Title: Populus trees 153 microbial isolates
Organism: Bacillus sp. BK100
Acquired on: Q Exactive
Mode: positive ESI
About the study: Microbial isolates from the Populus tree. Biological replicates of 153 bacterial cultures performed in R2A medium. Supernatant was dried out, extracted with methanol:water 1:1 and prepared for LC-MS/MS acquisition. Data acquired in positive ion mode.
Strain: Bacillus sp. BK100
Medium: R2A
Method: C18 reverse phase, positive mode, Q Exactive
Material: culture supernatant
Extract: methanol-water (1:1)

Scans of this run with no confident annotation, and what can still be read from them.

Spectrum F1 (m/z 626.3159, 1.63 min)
143.1180 [2]; 155.0816 [2]; 171.0764 [15] C7H11N2O3+; 183.0765 [2]; 189.0869 [12] C7H13N2O4+; 211.1077 [2]; 268.1292 [12] C12H18N3O4+; 286.1397 [100] C12H20N3O5+; 287.1435 [7]; 343.1612 [5]; 381.1764 [4]; 410.2398 [4]; 438.2343 [2]; 456.2089 [60] C19H30N5O8+; 457.2118 [9]; 626.3199 [2] C27H44N7O10+ precursor
-> Best ion formula, uncertain: C27H44N7O10+. (p = 0.66)

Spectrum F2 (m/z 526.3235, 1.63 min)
110.0712 [5] C5H8N3+; 116.0707 [3] C5H10NO2+; 120.0810 [4] C8H10N+; 129.1022 [8] C6H13N2O+; 130.0499 [3] C5H8NO3+; 130.0862 [5] C6H12NO2+; 132.0655 [4] C5H10NO3+; 136.0756 [4] C8H10NO+; 156.0770 [5] C6H10N3O2+; 169.1335 [18] C9H17N2O+; 171.0764 [4] C7H11N2O3+; 183.1494 [4] C10H19N2O+; 197.1284 [28] C10H17N2O2+; 198.1316 [3]; 199.1077 [18] C9H15N2O3+; 211.1443 [5] C11H19N2O2+; 215.1393 [6] C10H19N2O3+; 217.1183 [24] C9H17N2O4+; 229.1548 [42] C11H21N2O3+; 230.1139 [5] C9H16N3O4+; 310.2124 [14] C16H28N3O3+; 312.1915 [17] C15H26N3O4+; 328.2231 [25] C16H30N3O4+; 329.2265 [4]; 330.2026 [8] C15H28N3O5+; 347.0945 [3]; 357.1775 [5] C15H25N4O6+; 409.2440 [11] C20H33N4O5+; 411.2606 [21] C20H35N4O5+; 412.2627 [4]; 427.2551 [64] C20H35N4O6+ loss of C5H9NO; 428.2586 [10]; 429.2702 [3] C20H37N4O6+ loss of C5H7NO; 490.3029 [3] C25H40N5O5+ loss of 2 H2O; 508.3127 [14] C25H42N5O6+ loss of H2O; 526.3234 [100] C25H44N5O7+ precursor
-> Best ion formula, uncertain: C25H44N5O7+. A better scan would help confirm this. (p = 0.81)

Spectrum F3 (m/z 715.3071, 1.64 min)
147.0764 [13] C5H11N2O3+; 155.0815 [3]; 172.1080 [2]; 189.0868 [2]; 227.1025 [4]; 244.1293 [100] C10H18N3O4+; 245.1331 [6]; 271.1649 [2]; 282.1084 [2]; 285.1557 [6]; 325.1501 [3]; 333.1554 [5]; 351.1657 [3]; 357.1766 [2]; 369.1584 [3]; 371.1735 [2]; 375.1703 [2]; 378.1774 [7]; 396.1877 [11]; 399.1693 [7]; 401.1494 [2]; 451.2297 [9]; 454.1748 [2]; 472.1870 [6]; 509.2165 [4]; 527.2278 [13]; 528.2311 [3]; 587.2495 [14] C24H39N6O9S+; 715.3109 [3] C29H47N8O11S+ precursor
-> Best ion formula, uncertain: C29H47N8O11S+. A better scan would help confirm this. (p = 0.75)

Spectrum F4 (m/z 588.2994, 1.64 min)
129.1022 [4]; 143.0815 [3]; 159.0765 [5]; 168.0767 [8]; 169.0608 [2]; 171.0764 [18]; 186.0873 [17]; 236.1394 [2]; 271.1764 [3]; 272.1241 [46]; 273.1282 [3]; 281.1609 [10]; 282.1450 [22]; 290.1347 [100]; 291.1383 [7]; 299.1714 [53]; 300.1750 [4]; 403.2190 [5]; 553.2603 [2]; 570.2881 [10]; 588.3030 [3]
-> Small ions: 171.0764 C7H11N2O3+, 168.0767 C7H10N3O2+, 159.0765 C6H11N2O3+. Formula: undetermined. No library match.

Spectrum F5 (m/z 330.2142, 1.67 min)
112.0869 [3]; 115.0865 [2]; 120.0655 [3]; 129.1022 [3]; 132.1019 [11] C6H14NO2+; 144.0656 [3]; 157.0973 [5] C7H13N2O2+; 171.0764 [7] C7H11N2O3+; 182.0924 [7] C8H12N3O2+; 197.1647 [2]; 199.0714 [4]; 199.1189 [10] C8H15N4O2+; 200.1032 [2]; 211.1078 [5] C10H15N2O3+; 215.1391 [4]; 217.1296 [100] C8H17N4O3+; 218.1336 [4]; 257.1497 [5] C12H21N2O4+ loss of C2H7N3; 271.1651 [2]; 284.1607 [2]; 312.1550 [5]; 330.2140 [65] C14H28N5O4+ precursor
-> Best ion formula, uncertain: C14H28N5O4+. (p = 0.77)

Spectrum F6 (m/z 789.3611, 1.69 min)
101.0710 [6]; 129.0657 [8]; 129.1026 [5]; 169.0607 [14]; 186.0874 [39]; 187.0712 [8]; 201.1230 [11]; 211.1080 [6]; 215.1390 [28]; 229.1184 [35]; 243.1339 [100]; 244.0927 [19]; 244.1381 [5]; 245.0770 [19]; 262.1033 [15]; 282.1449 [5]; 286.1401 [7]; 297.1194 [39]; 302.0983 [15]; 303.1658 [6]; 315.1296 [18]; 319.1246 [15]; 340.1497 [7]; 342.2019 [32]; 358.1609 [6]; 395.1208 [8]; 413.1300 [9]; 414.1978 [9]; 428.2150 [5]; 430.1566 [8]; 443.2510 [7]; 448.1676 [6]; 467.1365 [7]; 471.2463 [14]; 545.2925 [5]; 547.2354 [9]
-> Small ions: 169.0607 C7H9N2O3+, 129.0657 C5H9N2O2+, 101.0710 C4H9N2O+. Formula: undetermined. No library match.

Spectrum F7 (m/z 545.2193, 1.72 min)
129.1022 [34] C6H13N2O+; 130.0862 [8] C6H12NO2+; 132.1019 [30] C6H14NO2+; 143.1179 [17] C7H15N2O+; 145.0609 [16] C5H9N2O3+; 148.0605 [8] C5H10NO4+; 171.0767 [12] C7H11N2O3+; 187.0714 [8] C7H11N2O4+; 189.0872 [13] C7H13N2O4+; 189.1233 [33] C8H17N2O3+; 213.0505 [46] C8H9N2O5+; 215.1392 [10] C10H19N2O3+; 227.1022 [10] C10H15N2O4+; 229.1189 [16]; 229.1546 [15] C11H21N2O3+; 247.1290 [9] C10H19N2O5+; 252.0621 [13] C10H10N3O5+; 260.1242 [15] C10H18N3O5+; 270.0721 [94] C10H12N3O6+; 276.1552 [14] C11H22N3O5+; 284.1609 [8] C13H22N3O4+; 300.1550 [15] C13H22N3O5+; 311.0986 [36]; 315.1658 [18]; 321.0830 [14]; 329.1090 [44]; 339.0938 [100]; 357.1045 [25] C13H17N4O8+; 368.1204 [27]; 374.1565 [10] C15H24N3O8+; 378.1047 [9] C14H20NO11+; 396.1150 [68] C15H18N5O8+; 414.1255 [9] C15H20N5O9+; 497.1986 [11] C20H29N6O9+ loss of CH4O2; 509.1984 [11] C21H29N6O9+ loss of 2 H2O; 527.2092 [14] C21H31N6O10+ loss of H2O
-> Likely formula C21H32N6O11 ([M+H]+, ion C21H33N6O11+). (p = 0.81)

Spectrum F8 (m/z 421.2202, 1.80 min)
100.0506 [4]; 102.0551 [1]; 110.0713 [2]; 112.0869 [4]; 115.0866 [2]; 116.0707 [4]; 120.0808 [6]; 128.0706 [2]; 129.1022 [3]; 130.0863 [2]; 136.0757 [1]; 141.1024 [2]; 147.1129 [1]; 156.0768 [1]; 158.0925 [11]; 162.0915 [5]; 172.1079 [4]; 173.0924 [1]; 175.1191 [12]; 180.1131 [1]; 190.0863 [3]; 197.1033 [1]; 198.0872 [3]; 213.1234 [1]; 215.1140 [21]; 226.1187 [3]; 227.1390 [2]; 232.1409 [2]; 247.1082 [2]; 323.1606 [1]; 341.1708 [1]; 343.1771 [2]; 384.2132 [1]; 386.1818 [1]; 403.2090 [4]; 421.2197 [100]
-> Mass differences fit H2O to 403.2090. Small ions: 173.0924 C7H13N2O3+, 172.1079 C7H14N3O2+, 158.0925 C6H12N3O2+, 156.0768 C6H10N3O2+, 147.1129 C6H15N2O2+, 141.1024 C7H13N2O+, 136.0757 C8H10NO+, 130.0863 C6H12NO2+, 129.1022 C6H13N2O+, 128.0706 C6H10NO2+, 120.0808 C8H10N+, 116.0707 C5H10NO2+, 115.0866 C5H11N2O+, 112.0869 C5H10N3+, 110.0713 C5H8N3+, 102.0551 C4H8NO2+, 100.0506 C3H6N3O+. Possible markers: 120.0808 (phenylalanine immonium). Formula candidates: C19H29N6O5+ (100% of fragment height). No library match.

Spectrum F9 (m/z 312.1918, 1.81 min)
116.0706 [22] C5H10NO2+; 169.1336 [100] C9H17N2O+; 170.1369 [5]; 197.1284 [57] C10H17N2O2+; 198.1319 [3]; 215.1391 [4]; 312.1916 [3] C15H26N3O4+ precursor
-> Tentatively Pro-Val-Pro, CC(C)C(NC(=O)C1CCCN1)C(=O)N1CCCC1C(=O)O or a related isomer (C15H25N3O4, [M+H]+). Class: Carboxylic acids and derivatives. (p = 0.52).
Structure candidates for C15H25N3O4 [M+H]+, most likely first: Pro-Val-Pro, CC(C)C(NC(=O)C1CCCN1)C(=O)N1CCCC1C(=O)O, p=0.30; Val-pro-pro, CC(C)C(N)C(=O)N1CCCC1C(=O)N1CCCC1C(=O)O, p=0.11; other, p=0.59

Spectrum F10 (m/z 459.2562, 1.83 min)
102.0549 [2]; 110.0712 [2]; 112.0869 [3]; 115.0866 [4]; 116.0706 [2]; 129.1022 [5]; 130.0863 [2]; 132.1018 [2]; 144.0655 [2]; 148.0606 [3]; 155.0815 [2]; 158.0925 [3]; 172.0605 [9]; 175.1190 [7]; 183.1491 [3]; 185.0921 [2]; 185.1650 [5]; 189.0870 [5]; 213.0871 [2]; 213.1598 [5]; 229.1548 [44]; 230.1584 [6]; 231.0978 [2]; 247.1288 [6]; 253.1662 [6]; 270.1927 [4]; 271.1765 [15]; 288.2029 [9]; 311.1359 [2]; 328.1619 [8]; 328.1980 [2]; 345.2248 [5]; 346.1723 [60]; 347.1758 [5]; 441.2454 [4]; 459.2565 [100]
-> Formula candidates: C19H35N6O7+ (92% of fragment height). The first would be C19H34N6O7 as [M+H]+. Under C19H35N6O7+: main product ions: 441.2454 C19H33N6O6+, 346.1723 C13H24N5O6+, 345.2248 C14H29N6O4+, 328.1619 C13H22N5O5+, 288.2029 C12H26N5O3+, 271.1765 C12H23N4O3+, 270.1927 C12H24N5O2+, 253.1662 C12H21N4O2+, 247.1288 C10H19N2O5+, 229.1548 C11H21N2O3+, 213.1598 C11H21N2O2+, 189.0870 C7H13N2O4+, 185.1650 C10H21N2O+, 183.1491 C10H19N2O+, 175.1190 C6H15N4O2+, 172.0605 C7H10NO4+, 158.0925 C6H12N3O2+, 148.0606 C5H10NO4+, 132.1018 C6H14NO2+, 129.1022 C6H13N2O+, 115.0866 C5H11N2O+, 112.0869 C5H10N3+. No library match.

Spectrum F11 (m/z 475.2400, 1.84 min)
102.0550 [7] C4H8NO2+; 110.0712 [4]; 116.0707 [3]; 129.1022 [8] C6H13N2O+; 130.0499 [5] C5H8NO3+; 130.0863 [3]; 132.1020 [14] C6H14NO2+; 147.0764 [4] C5H11N2O3+; 148.0605 [4] C5H10NO4+; 169.0971 [3]; 173.1285 [5] C8H17N2O2+; 183.1129 [7] C9H15N2O2+; 187.1078 [6] C8H15N2O3+; 201.1233 [89] C9H17N2O3+; 202.1270 [5]; 215.1027 [11] C9H15N2O4+; 217.0823 [5] C8H13N2O5+; 227.0664 [3]; 229.1184 [46] C10H17N2O4+; 229.1549 [6] C11H21N2O3+; 230.1216 [3]; 230.1584 [3]; 243.1342 [6] C11H19N2O4+; 245.0770 [25] C9H13N2O6+; 247.1289 [100] C10H19N2O5+; 248.1327 [6]; 261.1448 [3]; 294.1444 [5] C14H20N3O4+; 312.1554 [9] C14H22N3O5+; 316.1507 [6] C13H22N3O6+; 322.1403 [3]; 340.1506 [7] C15H22N3O6+; 344.1454 [16] C14H22N3O7+; 358.1609 [15] C15H24N3O7+; 376.1714 [12] C15H26N3O8+ loss of C5H9NO; 475.2467 [4]
-> Likely formula C20H34N4O9 ([M+H]+, ion C20H35N4O9+). A better scan would help confirm this. (p = 0.93)

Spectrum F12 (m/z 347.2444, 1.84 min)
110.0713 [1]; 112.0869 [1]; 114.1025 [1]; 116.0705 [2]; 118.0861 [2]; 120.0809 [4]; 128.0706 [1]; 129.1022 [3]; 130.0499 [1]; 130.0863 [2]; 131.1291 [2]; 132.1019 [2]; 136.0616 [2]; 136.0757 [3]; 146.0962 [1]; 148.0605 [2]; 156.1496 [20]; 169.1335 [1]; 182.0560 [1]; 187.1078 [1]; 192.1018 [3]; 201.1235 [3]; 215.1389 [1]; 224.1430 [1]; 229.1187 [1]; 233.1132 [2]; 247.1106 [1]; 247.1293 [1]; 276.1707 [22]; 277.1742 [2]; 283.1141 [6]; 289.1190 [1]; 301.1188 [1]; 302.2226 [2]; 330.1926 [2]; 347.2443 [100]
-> Mass differences fit CH3NO to 302.2226. Small ions: 169.1335 C9H17N2O+, 156.1496 C8H18N3+, 146.0962 C10H12N+, 136.0757 C8H10NO+, 136.0616 C5H6N5+, 132.1019 C6H14NO2+, 131.1291 C5H15N4+, 130.0863 C6H12NO2+, 129.1022 C6H13N2O+, 120.0809 C8H10N+, 118.0861 C5H12NO2+, 116.0705 C5H10NO2+, 112.0869 C5H10N3+, 110.0713 C5H8N3+. Possible markers: 120.0809 (phenylalanine immonium). Formula candidates: C19H31N4O2+ (67% of fragment height). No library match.

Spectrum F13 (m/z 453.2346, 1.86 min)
110.0714 [6] C5H8N3+; 116.0707 [2]; 120.0808 [3]; 129.1022 [8] C6H13N2O+; 130.0864 [5] C6H12NO2+; 136.0757 [3]; 147.1130 [3]; 153.1387 [74] C9H17N2+; 154.1420 [4]; 156.0768 [3]; 181.1336 [71] C10H17N2O+; 182.1369 [5]; 187.1076 [3]; 209.1285 [100] C11H17N2O2+; 210.1322 [9]; 227.1391 [10] C11H19N2O3+; 229.1545 [3]; 244.1295 [2]; 245.1134 [3]; 257.1132 [30] C11H17N2O5+; 261.1084 [5] C10H17N2O6+; 268.1297 [2]; 453.2343 [6] C21H33N4O7+ precursor
-> Likely formula C21H32N4O7 ([M+H]+, ion C21H33N4O7+). (p = 0.85)

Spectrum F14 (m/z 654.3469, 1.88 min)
127.0866 [10] C6H11N2O+; 129.1022 [2]; 132.0656 [11] C5H10NO3+; 136.0757 [3]; 155.0815 [20] C7H11N2O2+; 172.1080 [2]; 183.1493 [24] C10H19N2O+; 211.1443 [4]; 226.1189 [4] C10H16N3O3+; 229.1184 [100] C10H17N2O4+; 230.1222 [7]; 238.1186 [3]; 240.1705 [3]; 256.1291 [12] C11H18N3O4+; 268.1648 [4]; 286.1397 [23] C12H20N3O5+; 287.1431 [3]; 341.2184 [22]; 351.2027 [3]; 364.1982 [3]; 369.2134 [7]; 373.1722 [9] C15H25N4O7+; 380.2294 [6]; 381.2132 [2]; 398.2399 [8]; 408.2242 [22]; 409.2277 [2]; 426.2345 [10]; 427.2370 [2]; 495.2917 [3]; 496.2758 [12] C23H38N5O7+; 497.2788 [3]; 505.2762 [6]; 523.2882 [6] C24H39N6O7+; 636.3337 [3]; 654.3543 [10]
-> Likely formula C29H47N7O10 ([M+H]+, ion C29H48N7O10+). (p = 0.80)

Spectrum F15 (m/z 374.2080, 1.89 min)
102.0550 [1] C4H8NO2+; 110.0712 [1]; 112.0870 [1]; 116.0707 [1] C5H10NO2+; 120.0807 [1] C8H10N+; 128.0705 [1] C6H10NO2+; 129.0656 [1] C5H9N2O2+; 129.1022 [4] C6H13N2O+; 130.0497 [1] C5H8NO3+; 130.0862 [3] C6H12NO2+; 132.1019 [1] C6H14NO2+; 143.1178 [1] C7H15N2O+; 147.0764 [2] C5H11N2O3+; 147.1129 [1] C6H15N2O2+; 148.0605 [1] C5H10NO4+; 171.1128 [1] C8H15N2O2+; 175.0714 [1] C6H11N2O4+; 183.1130 [1]; 187.1078 [1] C8H15N2O3+; 201.1233 [1] C9H17N2O3+; 211.1081 [2] C10H15N2O3+; 215.1387 [1] C10H19N2O3+; 225.1234 [1]; 229.1187 [1] C10H17N2O4+; 229.1547 [1]; 231.1337 [1] C10H19N2O4+; 243.1339 [2] C11H19N2O4+; 245.1285 [17] C14H17N2O2+; 246.1324 [2]; 261.1443 [1]; 268.1287 [1] C12H18N3O4+; 329.1859 [17] C19H25N2O3+ loss of CH3NO; 330.1892 [2]; 330.2172 [1]; 367.2451 [1]; 374.2076 [100] C20H28N3O4+ precursor
-> Best ion formula, uncertain: C20H28N3O4+. Another ion of the same compound would help confirm this. (p = 0.72)

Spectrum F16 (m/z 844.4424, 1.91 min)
127.0397 [2]; 129.1024 [6] C6H13N2O+; 147.1129 [5] C6H15N2O2+; 199.1076 [6] C9H15N2O3+; 211.1440 [3]; 225.1239 [3]; 227.1027 [32] C10H15N2O4+; 229.1190 [3]; 230.1140 [9] C9H16N3O4+; 240.1354 [3]; 257.1608 [7] C11H21N4O3+; 258.1455 [9]; 275.1719 [9]; 310.1394 [11] C14H20N3O5+; 328.1505 [20] C14H22N3O6+; 340.1860 [4] C16H26N3O5+; 341.1827 [4]; 345.1779 [6]; 358.2112 [3]; 376.2195 [28]; 438.1986 [12]; 456.2095 [18]; 457.2153 [3]; 474.2206 [6]; 505.2633 [2]; 553.0800 [3]; 566.2943 [4]; 584.3046 [16]; 585.2864 [3]; 602.3149 [100]; 603.3173 [17]; 715.4013 [3]; 775.6517 [3]; 808.2421 [3]; 826.4342 [5] C36H60N9O13+ loss of H2O; 844.4420 [76] C36H62N9O14+ precursor
-> Best ion formula, uncertain: C36H62N9O14+. (p = 0.68)
